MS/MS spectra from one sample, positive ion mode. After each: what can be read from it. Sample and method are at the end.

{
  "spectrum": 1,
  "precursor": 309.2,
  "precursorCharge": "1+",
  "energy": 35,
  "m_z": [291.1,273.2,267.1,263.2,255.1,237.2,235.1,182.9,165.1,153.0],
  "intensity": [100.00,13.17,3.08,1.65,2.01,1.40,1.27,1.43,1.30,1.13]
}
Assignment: Best ion formula, uncertain: C18H29O4+. The call may need more than this one scan. It comes off at 3922 s.

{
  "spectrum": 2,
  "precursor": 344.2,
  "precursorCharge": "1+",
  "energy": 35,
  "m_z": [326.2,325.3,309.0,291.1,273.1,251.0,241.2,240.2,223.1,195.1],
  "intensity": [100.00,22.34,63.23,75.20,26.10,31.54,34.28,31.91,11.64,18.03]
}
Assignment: Best ion formula, uncertain: C18H34NO5+. The call may need more than this one scan. It comes off at 3957 s.

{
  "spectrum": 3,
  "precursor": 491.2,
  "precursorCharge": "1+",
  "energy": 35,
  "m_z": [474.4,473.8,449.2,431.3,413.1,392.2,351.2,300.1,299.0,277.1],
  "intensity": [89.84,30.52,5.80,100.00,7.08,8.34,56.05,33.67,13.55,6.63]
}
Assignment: Best ion formula, uncertain: C25H31O10+. The call may need more than this one scan. It comes off at 3962 s.

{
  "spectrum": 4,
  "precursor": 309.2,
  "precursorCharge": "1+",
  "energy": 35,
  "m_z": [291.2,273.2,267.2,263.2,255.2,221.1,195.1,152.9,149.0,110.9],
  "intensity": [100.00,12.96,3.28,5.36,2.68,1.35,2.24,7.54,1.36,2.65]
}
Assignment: Best ion formula, uncertain: C18H29O4+. The call may need more than this one scan. It comes off at 3947 s.

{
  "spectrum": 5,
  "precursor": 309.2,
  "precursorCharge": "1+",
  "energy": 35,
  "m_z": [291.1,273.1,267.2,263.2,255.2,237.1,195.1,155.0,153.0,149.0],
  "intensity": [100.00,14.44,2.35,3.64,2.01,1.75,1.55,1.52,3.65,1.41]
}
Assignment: Best ion formula, uncertain: C18H29O4+. The call may need more than this one scan. It comes off at 3978 s.

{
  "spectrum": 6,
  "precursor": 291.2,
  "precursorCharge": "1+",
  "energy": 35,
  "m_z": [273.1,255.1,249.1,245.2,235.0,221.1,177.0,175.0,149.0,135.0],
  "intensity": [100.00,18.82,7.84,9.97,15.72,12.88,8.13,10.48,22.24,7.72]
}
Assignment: Best ion formula, uncertain: C18H27O3+. The call may need more than this one scan. It comes off at 3940 s.

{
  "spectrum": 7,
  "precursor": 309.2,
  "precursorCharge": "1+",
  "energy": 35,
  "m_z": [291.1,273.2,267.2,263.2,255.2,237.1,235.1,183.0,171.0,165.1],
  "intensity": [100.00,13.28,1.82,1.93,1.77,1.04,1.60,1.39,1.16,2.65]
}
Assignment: Best ion formula, uncertain: C18H29O4+. The call may need more than this one scan. It comes off at 3919 s.

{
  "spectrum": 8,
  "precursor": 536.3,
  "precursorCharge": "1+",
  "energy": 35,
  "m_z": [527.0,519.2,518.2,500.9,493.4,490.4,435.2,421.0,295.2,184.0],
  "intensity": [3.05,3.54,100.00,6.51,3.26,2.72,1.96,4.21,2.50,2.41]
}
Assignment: Best ion formula, uncertain: C26H51NO8P+. The call may need more than this one scan. It comes off at 3944 s.

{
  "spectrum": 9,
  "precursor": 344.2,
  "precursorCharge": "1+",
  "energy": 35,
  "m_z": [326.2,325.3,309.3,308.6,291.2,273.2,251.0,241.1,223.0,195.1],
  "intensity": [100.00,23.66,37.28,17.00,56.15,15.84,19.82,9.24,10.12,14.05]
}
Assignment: Best ion formula, uncertain: C18H34NO5+. The call may need more than this one scan. It comes off at 3951 s.

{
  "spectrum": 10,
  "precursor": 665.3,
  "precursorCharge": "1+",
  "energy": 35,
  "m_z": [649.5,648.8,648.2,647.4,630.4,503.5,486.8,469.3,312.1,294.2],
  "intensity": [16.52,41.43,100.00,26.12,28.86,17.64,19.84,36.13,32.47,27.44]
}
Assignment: Best ion formula, uncertain: C30H45N6O11+. The call may need more than this one scan. It comes off at 3915 s.

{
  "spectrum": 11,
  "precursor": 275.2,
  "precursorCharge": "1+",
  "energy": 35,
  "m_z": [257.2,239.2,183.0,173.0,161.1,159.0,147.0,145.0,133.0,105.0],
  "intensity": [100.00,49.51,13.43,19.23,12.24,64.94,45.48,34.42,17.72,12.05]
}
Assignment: Best ion formula, uncertain: C18H27O2+. The call may need more than this one scan. It comes off at 3983 s.

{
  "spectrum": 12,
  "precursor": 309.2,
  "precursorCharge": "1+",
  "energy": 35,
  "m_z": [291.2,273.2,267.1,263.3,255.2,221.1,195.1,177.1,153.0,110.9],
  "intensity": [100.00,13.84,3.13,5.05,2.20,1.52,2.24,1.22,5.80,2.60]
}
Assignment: Best ion formula, uncertain: C18H29O4+. The call may need more than this one scan. It comes off at 3950 s.

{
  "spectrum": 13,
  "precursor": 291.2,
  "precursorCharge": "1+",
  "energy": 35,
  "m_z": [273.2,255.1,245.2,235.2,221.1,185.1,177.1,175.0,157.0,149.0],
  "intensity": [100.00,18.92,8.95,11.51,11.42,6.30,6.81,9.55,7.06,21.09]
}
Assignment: Best ion formula, uncertain: C18H27O3+. The call may need more than this one scan. It comes off at 3936 s.

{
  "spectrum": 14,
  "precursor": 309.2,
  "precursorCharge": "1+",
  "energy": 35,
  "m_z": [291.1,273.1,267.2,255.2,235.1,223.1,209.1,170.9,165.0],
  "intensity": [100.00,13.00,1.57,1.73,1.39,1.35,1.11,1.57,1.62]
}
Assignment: Best ion formula, uncertain: C18H29O4+. The call may need more than this one scan. It comes off at 3916 s.

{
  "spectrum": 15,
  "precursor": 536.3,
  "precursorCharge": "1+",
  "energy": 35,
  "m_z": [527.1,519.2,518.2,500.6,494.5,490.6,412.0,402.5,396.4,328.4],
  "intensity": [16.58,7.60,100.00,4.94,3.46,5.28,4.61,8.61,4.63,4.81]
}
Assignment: Best ion formula, uncertain: C26H51NO8P+. The call may need more than this one scan. It comes off at 3936 s.

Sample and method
Organisms in the study include: Daucus carota, Capsicum annuum, Malus pumila, Brassica oleracea var. italica
MS platform: LTQ-FT (Thermo Fisher Scientific)
Sample metadata: isolate: KDRI2022_SE62_KP006; organism: Solanum melongena; tissue: fruit
Project: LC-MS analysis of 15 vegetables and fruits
